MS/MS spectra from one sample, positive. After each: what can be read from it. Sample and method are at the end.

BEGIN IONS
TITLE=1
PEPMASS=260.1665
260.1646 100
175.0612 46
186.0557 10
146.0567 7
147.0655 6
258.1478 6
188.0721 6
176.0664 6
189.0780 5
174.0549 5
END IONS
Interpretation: Tentatively 2-heptyl-3-hydroxy-4(1H)-Quinolone, CCCCCCCc1nc2ccccc2c(O)c1O or a related isomer (C16H21NO2, [M+H]+). This scan alone may not settle the call. RT 7.6 min.
Chance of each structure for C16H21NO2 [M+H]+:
  2-heptyl-3-hydroxy-4(1H)-Quinolone, CCCCCCCc1nc2ccccc2c(O)c1O (0.27)
  other (0.73)

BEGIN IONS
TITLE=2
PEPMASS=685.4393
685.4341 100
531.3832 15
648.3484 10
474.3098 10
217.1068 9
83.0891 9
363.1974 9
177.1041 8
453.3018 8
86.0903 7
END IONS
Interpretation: Best ion formula, uncertain: C42H63NaO4P+. This ion alone may not settle the call. RT 8.3 min.

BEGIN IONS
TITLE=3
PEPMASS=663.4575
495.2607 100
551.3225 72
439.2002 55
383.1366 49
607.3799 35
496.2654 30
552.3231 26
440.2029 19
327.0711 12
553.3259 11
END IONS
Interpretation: [M+H]+ of C42H63O4P, probably Tris(2,4-di-tert-butylphenyl)phosphate, CC(C)(C)c1ccc(OP(=O)(Oc2ccc(C(C)(C)C)cc2C(C)(C)C)Oc2ccc(C(C)(C)C)cc2C(C)(C)C)c(C(C)(C)C)c1. Likely class: Organic phosphoric acids and derivatives. RT 7.9 min.
Chance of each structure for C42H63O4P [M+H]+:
  Tris(2,4-di-tert-butylphenyl)phosphate, CC(C)(C)c1ccc(OP(=O)(Oc2ccc(C(C)(C)C)cc2C(C)(C)C)Oc2ccc(C(C)(C)C)cc2C(C)(C)C)c(C(C)(C)C)c1 (0.75)
  other (0.25)

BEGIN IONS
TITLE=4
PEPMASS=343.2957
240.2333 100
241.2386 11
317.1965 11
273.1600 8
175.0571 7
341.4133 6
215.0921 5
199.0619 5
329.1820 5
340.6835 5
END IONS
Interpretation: Best ion formula, uncertain: C19H39N2O3+. RT 8.5 min.

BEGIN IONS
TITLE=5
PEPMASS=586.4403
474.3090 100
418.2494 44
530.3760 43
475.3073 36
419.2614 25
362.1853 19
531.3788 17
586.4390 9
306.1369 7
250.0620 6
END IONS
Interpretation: Precursor loses C4H8 to 530.3760. Ion C36H61NO3P+, likely [M+H]+ of C36H60NO3P; structure open. Likely class: Benzene and substituted derivatives. This scan alone may not settle the call. RT 8.3 min.
Chance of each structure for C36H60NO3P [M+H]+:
  CCCCN(CCCC)P(=O)(Oc1ccc(C(C)(C)C)cc1C(C)(C)C)Oc1ccc(C(C)(C)C)cc1C(C)(C)C (in silico) (0.09)
  CC(C)(C)c1cc(C(C)(C)C)c(OP(N)(=O)Oc2c(C(C)(C)C)cc(C(C)(C)C)cc2C(C)(C)C)c(C(C)(C)C)c1 (in silico) (0.03)
  other (0.88)

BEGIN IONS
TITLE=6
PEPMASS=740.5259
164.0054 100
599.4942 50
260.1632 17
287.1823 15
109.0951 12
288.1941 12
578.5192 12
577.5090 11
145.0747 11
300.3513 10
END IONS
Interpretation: Best ion formula, uncertain: C39H76NNaO8P+. This scan alone may not settle the call. RT 8.5 min.

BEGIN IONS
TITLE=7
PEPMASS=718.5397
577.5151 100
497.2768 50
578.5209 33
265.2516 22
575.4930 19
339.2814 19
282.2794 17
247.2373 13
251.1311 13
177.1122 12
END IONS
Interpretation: Precursor loses C2H8NO4P to 577.5151. Ion C39H77NO8P+, likely [M+H]+ of C39H76NO8P; structure open. Likely class: Glycerophospholipids. RT 8.5 min.

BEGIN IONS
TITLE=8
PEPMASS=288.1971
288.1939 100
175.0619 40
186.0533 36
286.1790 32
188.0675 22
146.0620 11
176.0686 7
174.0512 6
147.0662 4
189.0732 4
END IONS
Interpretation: Composition C18H26NO2+; not identified further. RT 8.5 min.

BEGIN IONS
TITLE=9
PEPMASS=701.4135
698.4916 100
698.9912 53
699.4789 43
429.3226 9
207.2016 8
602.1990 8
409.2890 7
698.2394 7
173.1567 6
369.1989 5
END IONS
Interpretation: Composition C42H63KO4P+; not identified further. This ion alone may not settle the call. Some main peaks are unassigned, so the spectrum may be mixed. RT 8.0 min.

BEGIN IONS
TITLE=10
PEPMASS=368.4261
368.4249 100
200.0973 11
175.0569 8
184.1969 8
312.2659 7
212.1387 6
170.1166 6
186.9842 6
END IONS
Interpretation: Best ion formula, uncertain: C25H54N+. This scan alone may not settle the call. RT 7.8 min.

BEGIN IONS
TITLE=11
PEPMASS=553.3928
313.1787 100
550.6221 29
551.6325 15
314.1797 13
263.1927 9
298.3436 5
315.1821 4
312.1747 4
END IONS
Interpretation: Best ion formula, uncertain: C30H58NaO5S+. This scan alone may not settle the call. RT 7.8 min.
Chance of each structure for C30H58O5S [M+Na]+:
  Didodecyl 3,3'-sulphinylbispropionate, CCCCCCCCCCCCOC(=O)CC[S+]([O-])CCC(=O)OCCCCCCCCCCCC (0.24)
  other (0.76)

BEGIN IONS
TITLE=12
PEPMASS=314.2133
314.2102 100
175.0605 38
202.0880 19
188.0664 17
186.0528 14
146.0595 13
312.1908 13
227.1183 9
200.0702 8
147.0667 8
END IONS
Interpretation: Best ion formula, uncertain: C20H28NO2+. RT 8.5 min.

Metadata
Source: Pseudomonas aeruginosa
MS platform: microTOF LC
Genotype: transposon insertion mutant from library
Strain: PA14
Extract: ethyl acetate/methanol
Study: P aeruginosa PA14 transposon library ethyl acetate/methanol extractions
